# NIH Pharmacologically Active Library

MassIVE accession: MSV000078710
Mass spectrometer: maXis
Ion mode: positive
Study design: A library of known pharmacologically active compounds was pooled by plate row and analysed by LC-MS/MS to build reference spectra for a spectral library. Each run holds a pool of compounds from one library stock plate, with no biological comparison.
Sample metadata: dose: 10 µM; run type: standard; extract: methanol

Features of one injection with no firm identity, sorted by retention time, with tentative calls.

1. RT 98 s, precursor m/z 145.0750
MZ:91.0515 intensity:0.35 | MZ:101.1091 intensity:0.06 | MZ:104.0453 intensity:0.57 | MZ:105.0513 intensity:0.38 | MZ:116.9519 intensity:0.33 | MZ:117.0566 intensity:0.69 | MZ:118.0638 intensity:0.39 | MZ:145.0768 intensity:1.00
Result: The ion is C9H9N2+.

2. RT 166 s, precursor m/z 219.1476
MZ:144.0843 intensity:0.15 | MZ:146.0584 intensity:0.45 id:C9H8NO+ loss of C4H11N | MZ:147.0669 intensity:1.00 | MZ:148.0699 intensity:0.23 | MZ:160.0729 intensity:0.19 | MZ:161.0808 intensity:0.53 | MZ:162.0895 intensity:0.66 id:C10H12NO+ loss of C3H7N | MZ:172.0729 intensity:0.38 | MZ:173.0814 intensity:0.34 | MZ:188.1114 intensity:0.22
Result: Tentatively Eseroline, CN1CCC2(C)c3cc(O)ccc3N(C)C12 (C13H18N2O, [M+H]+).
Possible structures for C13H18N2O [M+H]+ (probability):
- 0.61 Eseroline, CN1CCC2(C)c3cc(O)ccc3N(C)C12
- 0.05 3,4,8b-trimethyl-2,3a-dihydro-1H-pyrrolo[2,3-b]indol-6-ol, CN1CCC2(C)c3ccc(O)cc3N(C)C12
- 0.34 other

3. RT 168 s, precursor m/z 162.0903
MZ:83.8953 intensity:0.08 | MZ:104.0522 intensity:0.08 | MZ:118.0653 intensity:0.18 id:C8H8N+ loss of C2H4O | MZ:132.0428 intensity:0.15 id:C8H6NO+ loss of C2H6 | MZ:134.0945 intensity:0.13 id:C9H12N+ loss of CO | MZ:146.0056 intensity:0.09 | MZ:146.0587 intensity:1.00 id:C9H8NO+ loss of CH4 | MZ:147.0659 intensity:0.75 | MZ:148.0709 intensity:0.19 | MZ:162.0880 intensity:0.13
Result: Best ion formula, uncertain: C10H12NO+. Possibly formed in the source.

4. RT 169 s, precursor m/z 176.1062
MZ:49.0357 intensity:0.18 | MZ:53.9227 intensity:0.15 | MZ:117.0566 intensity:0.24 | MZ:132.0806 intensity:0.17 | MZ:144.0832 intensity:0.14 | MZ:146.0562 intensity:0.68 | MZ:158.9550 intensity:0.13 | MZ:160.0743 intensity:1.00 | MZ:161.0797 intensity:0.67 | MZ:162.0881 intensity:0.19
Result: Best ion formula, uncertain: C11H14NO+. Much of the strong signal is not assigned to this ion.

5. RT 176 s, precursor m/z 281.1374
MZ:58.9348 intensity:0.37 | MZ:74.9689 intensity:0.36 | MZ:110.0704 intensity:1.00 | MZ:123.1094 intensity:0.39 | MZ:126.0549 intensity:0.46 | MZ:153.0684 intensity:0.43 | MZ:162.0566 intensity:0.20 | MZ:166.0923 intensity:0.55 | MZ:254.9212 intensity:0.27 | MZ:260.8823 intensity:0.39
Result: Best ion formula, uncertain: C16H17N4O+. This scan alone may not settle the call. Much of the strong signal is not assigned to this ion.

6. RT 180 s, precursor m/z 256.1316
MZ:91.0538 intensity:0.26 id:C7H7+ | MZ:102.0958 intensity:0.55 | MZ:115.0524 intensity:0.43 id:C9H7+ | MZ:119.0487 intensity:0.30 id:C8H7O+ | MZ:120.0793 intensity:0.25 id:C8H10N+ | MZ:123.1191 intensity:0.24 | MZ:137.0609 intensity:1.00 id:C8H9O2+ | MZ:165.0690 intensity:0.24 id:C13H9+ loss of C3H9NO2 | MZ:178.0746 intensity:0.48 | MZ:203.0788 intensity:0.24
Result: Tentatively SKF-38, Oc1cc2c(cc1O)C(c1ccccc1)CNCC2 (C16H17NO2, [M+H]+).
Possible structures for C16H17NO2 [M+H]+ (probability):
- 0.61 SKF-38, Oc1cc2c(cc1O)C(c1ccccc1)CNCC2
- 0.39 other

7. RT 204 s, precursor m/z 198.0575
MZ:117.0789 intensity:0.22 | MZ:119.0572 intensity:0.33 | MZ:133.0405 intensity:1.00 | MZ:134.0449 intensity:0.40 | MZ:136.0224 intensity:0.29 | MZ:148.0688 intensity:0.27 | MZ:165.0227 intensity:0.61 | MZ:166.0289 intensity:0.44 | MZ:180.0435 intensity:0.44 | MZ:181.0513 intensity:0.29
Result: Best ion formula, uncertain: C9H12NO2S+. This scan alone may not settle the call. Much of the strong signal is not assigned to this ion.

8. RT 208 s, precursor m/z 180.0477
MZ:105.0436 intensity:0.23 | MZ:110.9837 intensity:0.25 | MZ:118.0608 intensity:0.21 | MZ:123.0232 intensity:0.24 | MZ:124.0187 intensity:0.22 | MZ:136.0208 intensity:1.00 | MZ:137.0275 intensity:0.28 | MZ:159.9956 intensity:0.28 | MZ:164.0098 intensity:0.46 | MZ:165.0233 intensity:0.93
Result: Best ion formula, uncertain: C9H10NOS+. Much of the strong signal is not assigned to this ion.

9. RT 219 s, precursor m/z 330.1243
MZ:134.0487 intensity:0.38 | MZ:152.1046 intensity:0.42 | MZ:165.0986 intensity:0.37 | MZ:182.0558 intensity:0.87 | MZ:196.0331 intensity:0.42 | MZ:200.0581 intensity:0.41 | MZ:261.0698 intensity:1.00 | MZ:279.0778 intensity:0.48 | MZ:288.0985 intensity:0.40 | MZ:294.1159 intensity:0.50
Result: Best ion formula, uncertain: C20H18FNNaO+. This ion alone may not settle the call.

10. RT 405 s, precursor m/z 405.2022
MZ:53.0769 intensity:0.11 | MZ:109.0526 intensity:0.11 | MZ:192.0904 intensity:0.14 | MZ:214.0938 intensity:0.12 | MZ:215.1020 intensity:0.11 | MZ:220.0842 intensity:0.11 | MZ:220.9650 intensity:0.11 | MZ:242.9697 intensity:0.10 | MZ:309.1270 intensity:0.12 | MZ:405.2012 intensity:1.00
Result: Best ion formula, uncertain: C24H30NaO4+. This ion alone may not settle the call.

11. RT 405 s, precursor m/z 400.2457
MZ:107.0486 intensity:1.00 id:C7H7O+ | MZ:121.0646 intensity:0.13 id:C8H9O+ | MZ:135.0799 intensity:0.25 id:C9H11O+ | MZ:163.0707 intensity:0.08 | MZ:177.1259 intensity:0.37 id:C12H17O+ | MZ:178.1292 intensity:0.09 | MZ:183.0734 intensity:0.11 | MZ:201.0879 intensity:0.09 | MZ:365.1382 intensity:0.11 | MZ:383.1512 intensity:0.12
Result: Tentatively Hexestrol dipropionate, CCC(=O)Oc1ccc(C(CC)C(CC)c2ccc(OC(=O)CC)cc2)cc1 (C24H30O4, [M+NH4]+).
Possible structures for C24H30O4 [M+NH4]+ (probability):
- 0.60 Hexestrol dipropionate, CCC(=O)Oc1ccc(C(CC)C(CC)c2ccc(OC(=O)CC)cc2)cc1
- 0.40 other
